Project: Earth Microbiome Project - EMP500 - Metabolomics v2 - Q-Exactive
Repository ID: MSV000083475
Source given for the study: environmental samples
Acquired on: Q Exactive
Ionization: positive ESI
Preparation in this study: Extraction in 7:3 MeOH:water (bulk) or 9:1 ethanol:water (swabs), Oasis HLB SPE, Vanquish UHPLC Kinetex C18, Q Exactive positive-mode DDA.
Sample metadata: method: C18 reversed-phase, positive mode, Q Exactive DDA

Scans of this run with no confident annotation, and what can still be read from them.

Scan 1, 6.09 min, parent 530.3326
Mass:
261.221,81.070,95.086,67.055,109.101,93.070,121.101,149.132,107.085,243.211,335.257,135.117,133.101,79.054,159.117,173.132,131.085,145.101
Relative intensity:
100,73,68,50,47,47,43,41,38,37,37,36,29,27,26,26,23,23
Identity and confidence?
Peaks explained: 261.221 C18H29O+, 81.070 C6H9+. Best ion formula, uncertain: C27H48NO9+.

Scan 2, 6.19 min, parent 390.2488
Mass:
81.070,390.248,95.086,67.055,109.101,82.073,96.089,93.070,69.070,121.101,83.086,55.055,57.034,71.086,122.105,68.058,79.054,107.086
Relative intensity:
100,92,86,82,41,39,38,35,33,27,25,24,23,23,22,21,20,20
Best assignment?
Candidate ion formulas, none certain: C19H36NO7+, score 0.57. Assuming C19H36NO7+: main product ions: 109.101 C8H13+, 95.086 C7H11+, 81.070 C6H9+, 67.055 C5H7+. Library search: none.

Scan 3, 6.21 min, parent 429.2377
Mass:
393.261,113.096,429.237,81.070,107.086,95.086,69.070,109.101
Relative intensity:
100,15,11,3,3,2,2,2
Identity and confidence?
Precursor loses HCl to 393.261. By mass alone: 113.096 C7H13O+. Formula: undetermined. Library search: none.

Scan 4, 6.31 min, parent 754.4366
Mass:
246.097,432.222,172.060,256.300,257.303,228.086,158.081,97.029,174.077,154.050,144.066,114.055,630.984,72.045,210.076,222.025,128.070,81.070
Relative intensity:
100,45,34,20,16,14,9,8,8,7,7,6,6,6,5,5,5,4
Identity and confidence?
By mass alone: 172.060 C7H10NO4+, 158.081 C7H12NO3+, 154.050 C7H8NO3+, 144.066 C6H10NO3+, 97.029 C5H5O2+. Candidate ion formulas, none certain: C39H64NO13+, score 0.55. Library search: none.

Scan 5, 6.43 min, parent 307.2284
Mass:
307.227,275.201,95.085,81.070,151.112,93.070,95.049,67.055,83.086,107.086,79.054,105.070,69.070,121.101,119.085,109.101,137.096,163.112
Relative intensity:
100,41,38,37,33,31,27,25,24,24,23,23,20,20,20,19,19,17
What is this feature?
By mass alone: 151.112 C10H15O+, 95.085 C7H11+, 95.049 C6H7O+, 93.070 C7H9+, 81.070 C6H9+. Formula: undetermined. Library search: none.

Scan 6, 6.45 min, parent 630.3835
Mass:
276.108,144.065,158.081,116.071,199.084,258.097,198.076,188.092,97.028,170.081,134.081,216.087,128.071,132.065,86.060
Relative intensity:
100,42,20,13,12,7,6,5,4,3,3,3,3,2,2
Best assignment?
By mass alone: 158.081 C7H12NO3+, 144.065 C6H10NO3+, 116.071 C5H10NO2+. Formula: undetermined. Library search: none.

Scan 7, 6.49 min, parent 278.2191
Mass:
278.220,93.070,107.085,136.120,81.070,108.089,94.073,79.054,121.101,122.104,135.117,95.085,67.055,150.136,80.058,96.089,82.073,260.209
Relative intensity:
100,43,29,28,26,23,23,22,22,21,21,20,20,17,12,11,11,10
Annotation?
Precursor loses H2O to 260.209. Composition C18H29O2+; not identified further. The selected precursor is its M+1 isotope peak.

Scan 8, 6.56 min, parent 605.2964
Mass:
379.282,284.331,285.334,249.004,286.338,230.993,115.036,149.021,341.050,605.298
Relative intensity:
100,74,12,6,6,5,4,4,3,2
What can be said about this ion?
Ion C27H50NaO11S+, likely [M+Na]+ of C27H50O11S; structure open. Likely class: Glycerolipids.
